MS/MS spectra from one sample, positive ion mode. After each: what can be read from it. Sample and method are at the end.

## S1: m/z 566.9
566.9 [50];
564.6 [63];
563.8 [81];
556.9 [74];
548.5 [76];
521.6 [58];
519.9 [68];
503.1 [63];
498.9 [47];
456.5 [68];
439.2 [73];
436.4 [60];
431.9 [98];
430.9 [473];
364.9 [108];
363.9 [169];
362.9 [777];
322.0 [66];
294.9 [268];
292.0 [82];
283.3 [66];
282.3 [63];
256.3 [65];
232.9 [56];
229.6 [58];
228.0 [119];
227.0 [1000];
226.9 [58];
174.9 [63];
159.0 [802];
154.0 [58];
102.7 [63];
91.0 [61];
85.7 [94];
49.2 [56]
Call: Likely inorganic or metal-containing ion. This scan alone may not settle the call. Estimated probability 0.56. Retention time: 10.3 min.

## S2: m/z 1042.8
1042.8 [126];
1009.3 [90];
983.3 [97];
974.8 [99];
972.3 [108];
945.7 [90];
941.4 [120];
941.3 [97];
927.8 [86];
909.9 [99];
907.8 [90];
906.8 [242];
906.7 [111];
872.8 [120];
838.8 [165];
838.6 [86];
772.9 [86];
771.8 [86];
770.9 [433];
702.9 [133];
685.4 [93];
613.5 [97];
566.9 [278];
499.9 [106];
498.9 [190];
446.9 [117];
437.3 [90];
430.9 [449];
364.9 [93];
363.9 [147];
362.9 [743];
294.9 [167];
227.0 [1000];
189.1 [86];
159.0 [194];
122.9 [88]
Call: Ion formula probably C64H109NNaO8+. This ion alone may not settle the call. Retention time: 11.5 min.

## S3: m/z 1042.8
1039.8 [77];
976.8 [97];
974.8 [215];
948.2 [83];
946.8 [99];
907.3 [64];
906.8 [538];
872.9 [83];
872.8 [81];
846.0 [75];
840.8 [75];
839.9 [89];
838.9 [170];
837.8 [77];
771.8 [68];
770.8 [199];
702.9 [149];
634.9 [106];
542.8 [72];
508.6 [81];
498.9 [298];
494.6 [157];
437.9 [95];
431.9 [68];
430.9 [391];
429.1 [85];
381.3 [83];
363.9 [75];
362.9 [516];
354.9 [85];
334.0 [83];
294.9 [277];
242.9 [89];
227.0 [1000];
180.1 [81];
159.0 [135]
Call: Ion formula probably C64H109NNaO8+. This ion alone may not settle the call. Retention time: 10.5 min.

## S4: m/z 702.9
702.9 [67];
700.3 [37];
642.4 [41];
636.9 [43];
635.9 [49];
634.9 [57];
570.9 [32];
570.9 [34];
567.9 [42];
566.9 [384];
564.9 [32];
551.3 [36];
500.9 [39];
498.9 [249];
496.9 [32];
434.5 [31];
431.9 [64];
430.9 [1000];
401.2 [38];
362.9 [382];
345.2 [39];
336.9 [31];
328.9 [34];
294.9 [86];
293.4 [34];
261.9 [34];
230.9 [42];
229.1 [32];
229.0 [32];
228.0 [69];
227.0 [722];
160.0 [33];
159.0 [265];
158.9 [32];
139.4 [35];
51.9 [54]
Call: Probably not a sample metabolite as such: salt cluster ion, C10H6O16F6Na9+. This scan alone may not settle the call. Estimated probability 0.71. Retention time: 9.9 min.

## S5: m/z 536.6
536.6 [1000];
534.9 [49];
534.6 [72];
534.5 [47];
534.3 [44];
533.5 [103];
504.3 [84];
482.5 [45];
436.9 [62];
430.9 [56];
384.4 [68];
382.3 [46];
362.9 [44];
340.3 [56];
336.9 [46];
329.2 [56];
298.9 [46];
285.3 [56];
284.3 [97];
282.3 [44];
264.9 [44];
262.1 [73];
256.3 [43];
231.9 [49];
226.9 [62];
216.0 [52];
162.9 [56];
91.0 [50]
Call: Ion formula probably C36H74NO+. This spectrum alone may not be enough to confirm it. Retention time: 10.9 min.

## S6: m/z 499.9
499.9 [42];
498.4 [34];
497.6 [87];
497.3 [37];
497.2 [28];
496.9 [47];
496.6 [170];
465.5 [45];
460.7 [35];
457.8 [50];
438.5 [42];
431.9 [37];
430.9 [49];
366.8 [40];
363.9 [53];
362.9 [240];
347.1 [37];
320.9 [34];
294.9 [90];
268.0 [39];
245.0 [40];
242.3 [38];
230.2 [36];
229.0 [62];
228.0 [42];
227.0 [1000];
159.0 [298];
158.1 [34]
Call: Likely inorganic or metal-containing ion. This scan alone may not settle the call. Estimated probability 0.59. Retention time: 10.1 min.

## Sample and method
Sample origin: Cyanobacteria
Acquired on: maXis
Preparation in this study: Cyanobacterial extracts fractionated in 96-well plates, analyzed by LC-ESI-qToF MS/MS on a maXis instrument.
Run details: method: LC-ESI-qToF MS/MS, maXis
Dataset: Cyanobacteria
